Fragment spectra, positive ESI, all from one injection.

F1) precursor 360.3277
+++ [over 20%]	105.0698 [C8H9+], 360.3300 [C24H42NO+ precursor]
++ [5 to 20%]	106.0729, 122.0960 [C8H12N+], 256.2623 [C16H34NO+]
+ [up to 5%]	123.0988
[M+H]+ of C24H41NO; probably C16 0 N-Acyl 2-phenylethylamine, CCCCCCCCCCCCCCCC(=O)NCCc1ccccc1 or a near isomer. Likely class: Fatty Acyls. Confidence 0.80. Retention 566 s.
Structure candidates for C24H41NO [M+H]+, most likely first: C16 0 N-Acyl 2-phenylethylamine, CCCCCCCCCCCCCCCC(=O)NCCc1ccccc1, p=80%; not listed, p=20%

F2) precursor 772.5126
+++ [over 20%]	184.0735 [C5H15NO4P+], 277.2166 [C18H29O2+], 337.2739 [C21H37O3+], 491.3745 [C30H51O5+], 531.4039 [C33H55O5+], 532.4085, 595.4708, 613.4819, 614.4882, 631.4914 [C39H67O6+]
Best ion formula, uncertain: C41H75NO10P+. Confidence 0.60. Retention 522 s.

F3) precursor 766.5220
+++ [over 20%]	184.0736 [C5H15NO4P+], 277.2190, 467.3734 [C28H51O5+], 468.3765, 507.4052 [C31H55O5+], 589.4820 [C37H65O5+], 590.4833, 607.4932 [C37H67O6+]
++ [5 to 20%]	508.4073, 608.4958
Best ion formula, uncertain: C39H77NO11P+. Confidence 0.54. Retention 483 s.

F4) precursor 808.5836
+++ [over 20%]	146.9815 [C2H5NaO4P+], 184.0730, 625.5175, 629.4761, 749.5092 [C41H75NaO8P+ (C3H9N lost)], 753.4680, 808.5826 [C44H84NNaO8P+ precursor]
++ [5 to 20%]	603.5359 [C39H71O4+], 630.4781, 750.5152
Composition C44H84NNaO8P+; not identified further. Likely class: Glycerophospholipids. A better scan would help confirm this. Confidence 0.93. Retention 544 s.

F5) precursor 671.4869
+++ [over 20%]	671.4856 [C39H68NaO7+ precursor]
++ [5 to 20%]	319.2247 [C18H32NaO3+], 375.2500 [C21H36NaO4+]
+ [up to 5%]	184.0763, 301.2169 [C20H29O2+], 335.2539, 376.2553, 575.5058, 577.5283, 669.4437
Best ion formula, uncertain: C39H68NaO7+. Confidence 0.75. Retention 561 s.

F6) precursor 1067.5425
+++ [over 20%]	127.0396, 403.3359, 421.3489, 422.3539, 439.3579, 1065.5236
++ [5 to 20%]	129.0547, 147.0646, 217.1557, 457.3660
Low-mass fragments fit 129.0547 C6H9O3+, 127.0396 C6H7O3+. No confident formula. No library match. Retention 343 s.

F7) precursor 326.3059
+++ [over 20%]	81.0703 [C6H9+], 135.1172 [C10H15+], 308.2949 [C20H38NO+ (H2O lost)], 309.2806, 326.3054 [C20H40NO2+ precursor]
++ [5 to 20%]	69.0701 [C5H9+], 83.0843, 95.0856 [C7H11+], 121.1007 [C9H13+], 310.2847
Tentatively the lipid NAE 18:1 (C20H39NO2, [M+H]+). Confidence 0.52. Retention 491 s.

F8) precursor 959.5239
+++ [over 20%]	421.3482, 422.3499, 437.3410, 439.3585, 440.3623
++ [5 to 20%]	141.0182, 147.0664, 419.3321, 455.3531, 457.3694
Best ion formula, uncertain: C48H79O19+. Retention 315 s.

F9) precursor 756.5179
+++ [over 20%]	184.0732 [C5H15NO4P+], 613.4843 [C39H65O5+], 614.4857
++ [5 to 20%]	179.1433 [C12H19O+], 277.2161 [C18H29O2+], 597.4875 [C39H65O4+], 598.4914, 615.4894
Best ion formula, uncertain: C41H75NO9P+. Confidence 0.65. Retention 555 s.

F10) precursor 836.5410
+++ [over 20%]	184.0732 [C5H15NO4P+], 575.5079 [C40H65NO+•], 577.5181 [C37H69O4+], 578.5217, 653.4737 [C34H70O9P+], 777.4721 [C43H70O10P+ (C3H9N lost)], 836.5413 [C46H79NO10P+ precursor]
++ [5 to 20%]	576.5073, 654.4788, 778.4714
Ion C46H79NO10P+, likely [M+H]+ of C46H78NO10P; structure open. Likely class: Glycerophospholipids. A better scan would help confirm this. Confidence 0.89. Retention 524 s.

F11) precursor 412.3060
+++ [over 20%]	130.0491 [C5H8NO3+], 148.0603 [C5H10NO4+], 339.2216
++ [5 to 20%]	84.0444 [C4H6NO+], 102.0540 [C4H8NO2+], 121.1012 [C9H13+], 131.0365, 135.1158 [C10H15+], 184.0723 [C9H12O4+•], 357.2352
Tentatively the lipid FA 18:1 amide of glutamic acid (C23H41NO5, [M+H]+). Confidence 0.52. Retention 473 s.

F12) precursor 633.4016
+++ [over 20%]	191.1791 [C14H23+], 203.1804, 213.1633 [C16H21+], 217.1586 [C15H21O+], 231.1742 [C16H23O+], 403.3369 [C30H43+], 421.3478 [C30H45O+], 422.3524, 597.3756 [C36H53O7+ (2 H2O lost)], 615.3931
Ion C36H57O9+, likely [M+H]+ of C36H56O9; structure open. Confidence 0.79. Retention 328 s.

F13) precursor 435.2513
+++ [over 20%]	98.9842 [H4O4P+], 155.0106 [C3H8O5P+], 337.2744 [C21H37O3+ (H3PO4 lost)]
++ [5 to 20%]	95.0854 [C7H11+], 109.1017 [C8H13+], 123.1161 [C9H15+], 173.0220, 245.2230, 263.2368 [C18H31O+], 338.2768
Tentatively the lipid LPA 18:2 (C21H39O7P, [M+H]+). Confidence 0.58. Retention 431 s.

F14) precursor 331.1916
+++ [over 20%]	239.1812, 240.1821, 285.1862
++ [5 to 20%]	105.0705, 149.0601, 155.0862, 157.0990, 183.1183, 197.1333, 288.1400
Neutral losses: CH2O2 to 285.1862. No confident formula. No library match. Retention 355 s.

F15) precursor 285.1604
+++ [over 20%]	135.0916 [C8H11N2+], 146.0832 [C9H10N2+•], 163.0867 [C9H11N2O+], 225.1396, 237.1400, 285.1592 [C17H21N2O2+ precursor]
++ [5 to 20%]	122.0833 [C7H10N2+•], 226.1456 [C15H18N2+•], 254.1393, 255.1496 [C16H19N2O+ (CH2O lost)]
Ion C17H21N2O2+, likely [M+H]+ of C17H20N2O2; structure open. Confidence 0.82. Retention 292 s.

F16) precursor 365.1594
+++ [over 20%]	143.0853 [C11H11+], 145.1007 [C11H13+], 157.1013 [C12H13+], 225.1265 [C16H17O+], 255.1384 [C17H19O2+], 257.1552, 273.1479 [C17H21O3+ (C2H4O4 lost)], 283.1343
++ [5 to 20%]	284.1360, 319.1568
Ion C19H25O7+, likely [M+H]+ of C19H24O7; structure open. Confidence 0.86. Retention 277 s.

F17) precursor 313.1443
+++ [over 20%]	211.0761 [C14H11O2+], 257.0813 [C15H13O4+ (C4H8 lost)]
++ [5 to 20%]	123.0450, 147.0434 [C9H7O2+], 155.0867, 165.0687, 173.0592 [C11H9O2+], 183.0800 [C13H11O+], 229.0868, 258.0833
Tentatively CC(C)=CCc1c(O)cc(C=Cc2ccc(O)c(O)c2)cc1O or a related isomer (C19H20O4, [M+H]+). Confidence 0.52. Retention 343 s.
Structure candidates for C19H20O4 [M+H]+, most likely first: CC(C)=CCc1c(O)cc(C=Cc2ccc(O)c(O)c2)cc1O, p=41%; 4'-Prenyloxyresveratrol, CC(C)=CCc1c(O)cc(C=Cc2ccc(O)cc2O)cc1O, p=5%; CC(C)=CCc1c(O)cc(O)cc1C=Cc1ccc(O)c(O)c1, p=4%; not listed, p=50%

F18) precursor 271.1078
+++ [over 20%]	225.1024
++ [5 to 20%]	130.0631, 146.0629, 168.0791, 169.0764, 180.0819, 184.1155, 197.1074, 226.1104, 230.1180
Neutral losses: CH2O2 to 225.1024, C2H2O3 to 197.1074. Candidate ion formulas, none certain: C15H15N2O3+ (score 0.89, explains 40%). If right, neutral C15H14N2O3, [M+H]+. Assuming C15H15N2O3+: main product ions: 225.1024 C14H13N2O+, 197.1074 C13H13N2+, 169.0764 C11H9N2+. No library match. Retention 264 s.

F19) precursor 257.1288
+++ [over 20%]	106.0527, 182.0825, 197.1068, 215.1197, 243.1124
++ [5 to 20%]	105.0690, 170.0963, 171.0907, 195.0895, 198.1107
Neutral losses: C2H4O2 to 197.1068. Low-mass fragments fit 170.0963 C12H12N+. No confident formula. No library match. Retention 305 s.

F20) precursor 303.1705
+++ [over 20%]	122.0841 [C7H10N2+•], 176.0948 [C10H12N2O+•], 213.1396, 225.1387 [C15H17N2+ (C2H6O3 lost)], 239.1546 [C16H19N2+ (CH2O2 + H2O lost)], 267.1485 [C17H19N2O+ (2 H2O lost)], 285.1590 [C17H21N2O2+ (H2O lost)], 303.1701 [C17H23N2O3+ precursor]
++ [5 to 20%]	147.0912 [C9H11N2+], 148.0990 [C9H12N2+•]
Ion C17H23N2O3+, likely [M+H]+ of C17H22N2O3; structure open. Confidence 0.96. Retention 261 s.

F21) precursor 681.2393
+++ [over 20%]	207.0660 [C11H11O4+]
++ [5 to 20%]	97.0286 [C5H5O2+], 167.0342 [C8H7O4+], 175.0394 [C10H7O3+], 208.0694, 275.0916 [C15H15O5+], 321.0978 [C16H17O7+]
Best ion formula, uncertain: C32H41O16+. Confidence 0.89. Retention 275 s.

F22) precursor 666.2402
+++ [over 20%]	97.0288 [C5H5O2+], 207.0658 [C11H11O4+], 220.0602 [C11H10NO4+], 238.0722, 544.1661 [C23H30NO14+], 622.0303
++ [5 to 20%]	254.0637, 400.1266, 545.1743 [C23H31NO14+•], 623.0309
Best ion formula, uncertain: C31H40NO15+. Confidence 0.53. Retention 274 s.

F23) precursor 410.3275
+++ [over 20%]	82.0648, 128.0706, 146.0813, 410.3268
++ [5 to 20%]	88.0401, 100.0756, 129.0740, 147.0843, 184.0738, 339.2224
Low-mass fragments fit 146.0813 C6H12NO3+, 128.0706 C6H10NO2+, 100.0756 C5H10NO+, 82.0648 C5H8N+. Candidate ion formulas, none certain: C24H44NO4+ (score 0.77, explains 50%). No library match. Retention 463 s.

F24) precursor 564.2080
+++ [over 20%]	97.0285 [C5H5O2+], 124.0390 [C6H6NO2+], 220.0603 [C11H10NO4+], 238.0713 [C11H12NO5+], 254.0659 [C11H12NO6+], 442.1355 [C19H24NO11+]
++ [5 to 20%]	106.0286 [C6H4NO+], 129.0559, 221.0639, 443.1390
Best ion formula, uncertain: C27H34NO12+. Confidence 0.62. Retention 288 s.

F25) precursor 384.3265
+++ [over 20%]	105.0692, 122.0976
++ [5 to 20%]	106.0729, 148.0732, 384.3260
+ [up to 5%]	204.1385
Candidate ion formulas, none certain: C26H42NO+ (score 0.77, explains 41%). If right, neutral C26H41NO, [M+H]+. Assuming C26H42NO+: fragment formulas: 204.1385 C13H18NO+, 105.0692 C8H9+. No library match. Retention 548 s.

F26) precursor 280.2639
+++ [over 20%]	81.0696 [C6H9+], 83.0851 [C6H11+], 95.0856 [C7H11+], 105.0701 [C8H9+], 107.0848 [C8H11+], 109.1013 [C8H13+], 119.0847 [C9H11+], 123.1155, 133.1005 [C10H13+], 147.1175 [C11H15+]
Tentatively the lipid FA 18:2 amide (C18H33NO, [M+H]+). Confidence 0.65. Retention 481 s.

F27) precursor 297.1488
+++ [over 20%]	241.0858 [C15H13O3+ (C4H8 lost)]
++ [5 to 20%]	107.0483 [C7H7O+], 133.0639 [C9H9O+], 169.0656 [C12H9O+], 195.0824, 213.0912 [C14H13O2+ (C5H8O lost)], 223.0764, 242.0884
+ [up to 5%]	167.0834, 177.0720
Best ion formula, uncertain: C19H21O3+. This spectrum alone may not be enough to confirm it. Confidence 0.67. Retention 360 s.

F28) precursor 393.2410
+++ [over 20%]	98.9840 [H4O4P+], 155.0100 [C3H8O5P+]
++ [5 to 20%]	83.0829, 95.0846 [C7H11+], 109.1005 [C8H13+], 184.0715, 320.3020
Composition C19H38O6P+; not identified further. Likely class: Glycerophospholipids. Confidence 0.99. Retention 445 s.

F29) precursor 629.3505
+++ [over 20%]	449.2866 [C24H42NaO6+], 467.2985 [C24H44NaO7+], 629.3516 [C30H54NaO12+ precursor]
++ [5 to 20%]	203.0525 [C6H12NaO6+], 450.2895, 468.3023
+ [up to 5%]	242.1338, 323.1637 [C21H23O3+], 455.2847 [C21H43O10+], 464.2939
Ion C30H54NaO12+, likely [M+Na]+ of C30H54O12; structure open. Confidence 0.89. Retention 443 s.
Structure candidates for C30H54O12 [M+Na]+, most likely first: CCCCCCCCC=CCCCCCCCC(=O)OCC1OC(CO)(OC2OC(CO)C(O)C(O)C2O)C(O)C1O, p=8%; CCCCCCCCC=CCCCCCCCC(=O)OC1C(O)C(CO)OC1(CO)OC1OC(CO)C(O)C(O)C1O, p=7%; CCCCCCCCC=CCCCCCCCC(=O)OCC1OC(OC2OC(CO)C(O)C(O)C2O)C(O)C(O)C1O, p=6%; CCCCCCCCC=CCCCCCCCC(=O)OCC1(OC2OC(CO)C(O)C(O)C2O)OC(CO)C(O)C1O, p=3%; not listed, p=76%

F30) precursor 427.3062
+++ [over 20%]	95.0855 [C7H11+], 97.0282 [C5H5O2+], 99.0442 [C5H7O2+], 109.1017 [C8H13+], 121.1009 [C9H13+], 127.0393 [C6H7O3+], 135.1165 [C10H15+], 149.1345, 247.2433, 265.2541
Best ion formula, uncertain: C24H43O6+. Confidence 0.89. Retention 440 s.

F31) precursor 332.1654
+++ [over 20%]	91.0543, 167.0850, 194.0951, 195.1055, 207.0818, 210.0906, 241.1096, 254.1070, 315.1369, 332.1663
Low-mass fragments fit 91.0543 C7H7+. Often a marker: 91.0543 (benzyl or tropylium); isomers are possible. Candidate ion formulas, none certain: C14H26N3O4S+ (score 0.17, explains 74%). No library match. Retention 272 s.

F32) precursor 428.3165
+++ [over 20%]	120.0806 [C8H10N+], 166.0860 [C9H12NO2+]
++ [5 to 20%]	121.0837, 149.0593 [C9H9O2+], 167.0889
+ [up to 5%]	131.0493 [C9H7O+]
Tentatively the lipid FA 18:2 amide of phenylalanine (C27H41NO3, [M+H]+). Confidence 0.68. Retention 515 s.

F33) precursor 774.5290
+++ [over 20%]	184.0735 [C5H15NO4P+], 533.4176 [C33H57O5+], 597.4883 [C39H65O4+], 615.4985 [C39H67O5+], 616.5009
++ [5 to 20%]	339.2908 [C24H37N+•], 493.3829, 534.4260 [C29H61NO5P+], 633.5099 [C39H69O6+], 634.5107
Best ion formula, uncertain: C41H77NO10P+. Confidence 0.77. Retention 547 s.

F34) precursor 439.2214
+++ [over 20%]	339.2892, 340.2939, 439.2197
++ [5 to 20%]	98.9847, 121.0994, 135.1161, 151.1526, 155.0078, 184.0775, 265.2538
Low-mass fragments fit 135.1161 C10H15+. No confident formula. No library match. Retention 450 s.

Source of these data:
Source given for the study: food metagenome
Acquired on: maXis
Preparation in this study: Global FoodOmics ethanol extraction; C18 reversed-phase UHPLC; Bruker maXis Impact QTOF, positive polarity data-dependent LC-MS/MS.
Setting: food
Food type: Peanut_butter_reduced_sugar
Method: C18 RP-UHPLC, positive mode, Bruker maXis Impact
Material: peanut butter
Extract: ethanol
Title: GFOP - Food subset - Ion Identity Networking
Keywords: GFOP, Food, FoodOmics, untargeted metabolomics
